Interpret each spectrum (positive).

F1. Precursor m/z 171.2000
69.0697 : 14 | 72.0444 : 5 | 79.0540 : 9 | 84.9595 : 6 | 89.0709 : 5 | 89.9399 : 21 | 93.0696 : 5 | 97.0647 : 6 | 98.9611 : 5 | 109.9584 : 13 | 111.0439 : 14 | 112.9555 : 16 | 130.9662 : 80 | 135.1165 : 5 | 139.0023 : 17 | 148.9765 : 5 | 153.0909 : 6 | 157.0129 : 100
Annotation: No confident formula. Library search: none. Retention time: 178 s.

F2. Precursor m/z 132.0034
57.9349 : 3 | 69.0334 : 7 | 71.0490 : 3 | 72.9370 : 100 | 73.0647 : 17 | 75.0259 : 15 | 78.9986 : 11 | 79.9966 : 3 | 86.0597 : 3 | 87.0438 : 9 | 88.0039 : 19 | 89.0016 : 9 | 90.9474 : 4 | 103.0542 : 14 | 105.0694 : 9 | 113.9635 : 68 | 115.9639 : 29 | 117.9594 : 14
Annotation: No confident formula. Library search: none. Retention time: 184 s.

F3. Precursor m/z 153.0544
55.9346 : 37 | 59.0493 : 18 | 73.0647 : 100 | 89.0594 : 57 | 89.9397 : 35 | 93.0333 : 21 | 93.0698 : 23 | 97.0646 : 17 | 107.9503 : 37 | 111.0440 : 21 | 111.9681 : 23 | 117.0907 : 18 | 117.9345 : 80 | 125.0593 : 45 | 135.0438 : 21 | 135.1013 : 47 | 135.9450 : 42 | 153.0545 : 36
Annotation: Likely formula C8H8O3 ([M+H]+, ion C8H9O3+). Retention time: 185 s.

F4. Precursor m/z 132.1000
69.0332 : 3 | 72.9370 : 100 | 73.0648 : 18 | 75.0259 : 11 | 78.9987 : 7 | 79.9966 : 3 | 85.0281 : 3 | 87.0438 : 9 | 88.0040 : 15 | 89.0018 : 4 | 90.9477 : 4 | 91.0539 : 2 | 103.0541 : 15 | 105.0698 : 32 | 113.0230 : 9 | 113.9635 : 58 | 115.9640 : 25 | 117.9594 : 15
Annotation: By mass alone: 87.0438 C4H7O2+, 73.0648 C4H9O+. No confident formula. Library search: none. Retention time: 199 s.

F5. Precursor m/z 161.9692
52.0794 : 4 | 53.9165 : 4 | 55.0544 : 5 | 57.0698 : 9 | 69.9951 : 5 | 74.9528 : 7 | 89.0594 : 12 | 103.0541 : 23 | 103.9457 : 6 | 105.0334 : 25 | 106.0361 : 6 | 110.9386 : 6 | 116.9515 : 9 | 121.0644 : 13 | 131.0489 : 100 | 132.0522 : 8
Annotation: No confident formula. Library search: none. Retention time: 198 s.

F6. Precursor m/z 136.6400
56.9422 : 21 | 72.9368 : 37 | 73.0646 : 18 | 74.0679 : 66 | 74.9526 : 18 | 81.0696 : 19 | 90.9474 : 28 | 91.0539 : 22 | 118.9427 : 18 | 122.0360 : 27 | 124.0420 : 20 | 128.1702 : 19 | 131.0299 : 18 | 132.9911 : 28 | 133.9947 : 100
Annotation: No confident formula. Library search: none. Retention time: 178 s.

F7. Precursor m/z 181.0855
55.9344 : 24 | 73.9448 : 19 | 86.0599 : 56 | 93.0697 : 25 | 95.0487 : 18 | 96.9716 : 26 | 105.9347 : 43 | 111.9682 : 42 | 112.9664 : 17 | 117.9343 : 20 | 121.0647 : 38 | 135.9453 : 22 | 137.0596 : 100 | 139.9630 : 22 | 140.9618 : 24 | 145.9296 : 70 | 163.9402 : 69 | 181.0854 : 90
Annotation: Likely formula C10H12O3 ([M+H]+, ion C10H13O3+). Some main peaks are unassigned, so the spectrum may be mixed. Retention time: 185 s.

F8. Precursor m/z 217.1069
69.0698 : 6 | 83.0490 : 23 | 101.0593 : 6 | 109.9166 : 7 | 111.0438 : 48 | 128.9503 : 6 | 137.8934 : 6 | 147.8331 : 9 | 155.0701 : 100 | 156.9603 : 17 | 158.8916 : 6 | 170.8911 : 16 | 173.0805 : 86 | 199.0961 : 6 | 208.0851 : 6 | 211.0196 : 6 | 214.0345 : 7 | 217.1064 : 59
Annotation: Tentatively Lactone G (AA-DEG), O=C1CCCCC(=O)OCCOCCO1 (C10H16O5, [M+H]+). A better scan would help confirm this. Retention time: 194 s.
Structure candidates for C10H16O5 [M+H]+, most likely first: Lactone G (AA-DEG), O=C1CCCCC(=O)OCCOCCO1 58% | something else 42%
Assigned peaks: 69.0698 = C5H9+ | 83.0490 = C5H7O+ | 101.0593 = C5H9O2+ | 111.0438 = C6H7O2+ | 155.0701 = C8H11O3+ (C2H6O2 lost) | 173.0805 = C8H13O4+ (C2H4O lost) | 199.0961 = C10H15O4+ (H2O lost) | 217.1064 = precursor

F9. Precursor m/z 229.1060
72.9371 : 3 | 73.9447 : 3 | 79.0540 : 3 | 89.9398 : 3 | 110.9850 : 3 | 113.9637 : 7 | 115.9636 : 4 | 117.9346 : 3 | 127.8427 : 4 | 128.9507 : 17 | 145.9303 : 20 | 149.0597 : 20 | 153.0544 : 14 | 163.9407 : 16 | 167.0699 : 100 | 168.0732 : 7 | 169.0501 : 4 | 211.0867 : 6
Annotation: Tentative composition C11H17O5+. This ion alone may not settle the call. Retention time: 195 s.
Assigned peaks: 149.0597 = C9H9O2+ (C2H8O3 lost) | 153.0544 = C8H9O3+ (C3H8O2 lost) | 167.0699 = C9H11O3+ (C2H6O2 lost) | 169.0501 = C8H9O4+ (C3H8O lost)

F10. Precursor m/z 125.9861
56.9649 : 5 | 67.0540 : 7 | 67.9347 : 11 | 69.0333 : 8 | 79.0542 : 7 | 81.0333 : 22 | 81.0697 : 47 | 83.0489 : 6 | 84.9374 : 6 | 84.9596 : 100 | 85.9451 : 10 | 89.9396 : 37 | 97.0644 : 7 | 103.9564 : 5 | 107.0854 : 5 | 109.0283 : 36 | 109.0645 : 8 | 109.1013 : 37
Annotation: No confident formula. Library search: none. Retention time: 187 s.

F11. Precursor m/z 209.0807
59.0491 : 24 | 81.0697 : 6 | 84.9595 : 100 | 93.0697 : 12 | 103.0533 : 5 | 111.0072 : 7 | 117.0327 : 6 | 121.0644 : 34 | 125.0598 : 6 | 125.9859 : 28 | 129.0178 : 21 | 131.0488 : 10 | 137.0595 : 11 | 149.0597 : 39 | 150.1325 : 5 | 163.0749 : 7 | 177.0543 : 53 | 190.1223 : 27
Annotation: Ion formula C11H13O4+; adduct and structure open. Retention time: 187 s.
Structure candidates for C11H12O4 [M+H]+, most likely first: Sinapaldehyde, COc1cc(C=CC=O)cc(OC)c1O 19% | Methyl ferulate, COC(=O)C=Cc1ccc(O)c(OC)c1 6% | something else 75%
Assigned peaks: 59.0491 = C3H7O+ | 81.0697 = C6H9+ | 93.0697 = C7H9+ | 103.0533 = C8H7+ | 111.0072 = C5H3O3+ (C6H10O lost) | 117.0327 = C8H5O+ (C3H8O3 lost) | 121.0644 = C8H9O+ (C3H4O3 lost) | 125.0598 = C7H9O2+ (C4H4O2 lost) | 129.0178 = C5H5O4+ (C6H8 lost) | 131.0488 = C9H7O+ (C2H6O3 lost) | 137.0595 = C8H9O2+ (C3H4O2 lost) | 149.0597 = C9H9O2+ (C2H4O2 lost) | 163.0749 = C10H11O2+ (CH2O2 lost) | 177.0543 = C10H9O3+ (CH4O lost)

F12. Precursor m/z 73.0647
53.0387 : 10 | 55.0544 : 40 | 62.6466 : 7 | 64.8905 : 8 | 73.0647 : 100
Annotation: Ion formula C4H9O+; adduct and structure open. Likely class: Organooxygen compounds. May be an in-source fragment. Retention time: 187 s.
Assigned peaks: 55.0544 = C4H7+ (H2O lost) | 73.0647 = precursor

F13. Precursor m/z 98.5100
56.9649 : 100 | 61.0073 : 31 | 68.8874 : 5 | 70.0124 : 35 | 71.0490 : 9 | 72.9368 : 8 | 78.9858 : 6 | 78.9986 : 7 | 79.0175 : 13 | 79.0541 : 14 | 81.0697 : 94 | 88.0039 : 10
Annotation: No confident formula. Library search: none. Retention time: 194 s.

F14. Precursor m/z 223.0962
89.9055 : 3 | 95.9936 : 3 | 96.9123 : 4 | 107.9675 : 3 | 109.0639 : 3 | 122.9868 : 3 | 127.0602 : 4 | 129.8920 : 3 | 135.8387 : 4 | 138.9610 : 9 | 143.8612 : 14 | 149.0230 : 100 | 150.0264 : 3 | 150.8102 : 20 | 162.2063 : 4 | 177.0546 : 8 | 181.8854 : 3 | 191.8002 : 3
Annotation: [M+H]+ of C12H14O4; probably Diethyl phthalate, CCOC(=O)c1ccccc1C(=O)OCC or a near isomer. Retention time: 178 s.
Structure candidates for C12H14O4 [M+H]+, most likely first: Diethyl phthalate, CCOC(=O)c1ccccc1C(=O)OCC 36% | 3,3-diethoxy-2-benzofuran-1-one, CCOC1(OCC)OC(=O)c2ccccc21 6% | ethyl 2-hydroxy-3-propanoylbenzoate, CCOC(=O)c1cccc(C(=O)CC)c1O 4% | something else 54%
Assigned peaks: 149.0230 = C8H5O3+ (C4H10O lost) | 177.0546 = C10H9O3+ (C2H6O lost)

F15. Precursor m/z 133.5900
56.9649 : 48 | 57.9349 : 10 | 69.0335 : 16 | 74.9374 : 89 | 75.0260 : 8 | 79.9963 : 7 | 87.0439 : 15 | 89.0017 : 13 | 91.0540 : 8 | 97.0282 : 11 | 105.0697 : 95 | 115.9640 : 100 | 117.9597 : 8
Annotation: Likely inorganic or metal-containing ion. Retention time: 195 s.

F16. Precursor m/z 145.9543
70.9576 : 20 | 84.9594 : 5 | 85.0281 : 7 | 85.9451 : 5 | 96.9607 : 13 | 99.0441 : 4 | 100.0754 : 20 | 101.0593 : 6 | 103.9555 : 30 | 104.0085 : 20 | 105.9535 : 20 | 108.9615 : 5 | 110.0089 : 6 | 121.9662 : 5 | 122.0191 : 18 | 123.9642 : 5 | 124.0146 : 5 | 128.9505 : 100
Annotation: Likely inorganic or metal-containing ion. Retention time: 184 s.

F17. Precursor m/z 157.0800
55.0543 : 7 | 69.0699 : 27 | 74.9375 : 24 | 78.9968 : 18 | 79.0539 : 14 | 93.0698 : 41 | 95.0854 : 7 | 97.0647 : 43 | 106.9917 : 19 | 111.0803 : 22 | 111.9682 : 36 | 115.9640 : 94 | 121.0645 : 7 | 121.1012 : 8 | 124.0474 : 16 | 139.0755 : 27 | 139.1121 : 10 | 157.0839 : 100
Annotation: By mass alone: 95.0854 C7H11+, 93.0698 C7H9+, 79.0539 C6H7+, 69.0699 C5H9+, 55.0543 C4H7+. No confident formula. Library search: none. Retention time: 195 s.

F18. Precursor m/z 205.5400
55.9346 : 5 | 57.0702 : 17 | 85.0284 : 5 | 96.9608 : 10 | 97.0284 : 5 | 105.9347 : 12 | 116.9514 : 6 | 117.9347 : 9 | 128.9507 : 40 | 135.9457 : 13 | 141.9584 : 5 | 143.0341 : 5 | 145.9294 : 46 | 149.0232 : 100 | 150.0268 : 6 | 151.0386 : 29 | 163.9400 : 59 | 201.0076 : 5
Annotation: No confident formula. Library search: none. Retention time: 180 s.

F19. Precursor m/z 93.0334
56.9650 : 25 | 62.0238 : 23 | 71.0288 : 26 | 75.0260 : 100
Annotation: Tentative composition C6H5O+. Retention time: 177 s.

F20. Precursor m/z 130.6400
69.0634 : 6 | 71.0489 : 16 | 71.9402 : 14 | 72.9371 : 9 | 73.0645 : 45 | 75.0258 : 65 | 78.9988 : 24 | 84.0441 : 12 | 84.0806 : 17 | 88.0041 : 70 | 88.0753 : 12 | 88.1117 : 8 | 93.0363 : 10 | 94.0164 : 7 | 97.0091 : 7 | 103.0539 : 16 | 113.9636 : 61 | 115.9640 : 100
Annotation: No confident formula. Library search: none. Retention time: 182 s.

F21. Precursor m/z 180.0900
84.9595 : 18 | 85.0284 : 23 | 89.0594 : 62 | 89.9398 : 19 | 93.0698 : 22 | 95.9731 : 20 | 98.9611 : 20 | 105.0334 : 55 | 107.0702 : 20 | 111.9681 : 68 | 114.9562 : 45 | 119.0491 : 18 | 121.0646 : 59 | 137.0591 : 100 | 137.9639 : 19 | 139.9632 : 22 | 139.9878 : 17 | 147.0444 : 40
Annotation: No confident formula. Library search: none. Retention time: 179 s.

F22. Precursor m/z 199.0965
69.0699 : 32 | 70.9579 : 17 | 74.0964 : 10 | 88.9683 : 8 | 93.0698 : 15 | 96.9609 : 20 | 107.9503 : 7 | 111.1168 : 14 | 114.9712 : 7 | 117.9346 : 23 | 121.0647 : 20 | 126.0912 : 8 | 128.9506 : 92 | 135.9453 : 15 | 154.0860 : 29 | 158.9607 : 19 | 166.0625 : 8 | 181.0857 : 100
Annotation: Ion formula C10H15O4+; adduct and structure open. A better scan would help confirm this. Some main peaks are unassigned, so the spectrum may be mixed. Retention time: 184 s.

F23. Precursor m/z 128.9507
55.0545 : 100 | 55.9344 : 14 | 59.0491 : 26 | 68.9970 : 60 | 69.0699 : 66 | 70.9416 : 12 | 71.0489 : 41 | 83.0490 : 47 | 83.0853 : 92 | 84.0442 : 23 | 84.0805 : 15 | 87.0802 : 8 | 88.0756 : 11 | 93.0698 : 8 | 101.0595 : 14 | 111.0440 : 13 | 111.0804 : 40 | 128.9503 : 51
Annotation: No confident formula. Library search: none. Retention time: 188 s.

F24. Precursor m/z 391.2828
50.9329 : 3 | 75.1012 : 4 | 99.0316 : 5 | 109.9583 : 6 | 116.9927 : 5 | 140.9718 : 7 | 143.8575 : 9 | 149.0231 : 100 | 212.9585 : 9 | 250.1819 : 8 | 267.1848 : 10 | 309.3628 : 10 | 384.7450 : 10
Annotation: Tentative composition C24H39O4+. Likely class: Benzene and substituted derivatives. Retention time: 182 s.
Assigned peaks: 149.0231 = C8H5O3+

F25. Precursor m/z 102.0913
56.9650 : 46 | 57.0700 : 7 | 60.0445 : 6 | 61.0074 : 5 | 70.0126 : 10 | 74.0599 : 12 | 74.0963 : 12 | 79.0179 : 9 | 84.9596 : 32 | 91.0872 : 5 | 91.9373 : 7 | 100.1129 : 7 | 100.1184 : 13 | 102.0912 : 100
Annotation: Ion formula C5H12NO+; adduct and structure open. Retention time: 194 s.

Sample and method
The study covers: Bacteria, Fungi
MS platform: Q Exactive Plus
This injection: method: reverse phase LC-MS/MS, Q Exactive Plus; extract: 50% methanol soak; material: wood shavings extract
Study: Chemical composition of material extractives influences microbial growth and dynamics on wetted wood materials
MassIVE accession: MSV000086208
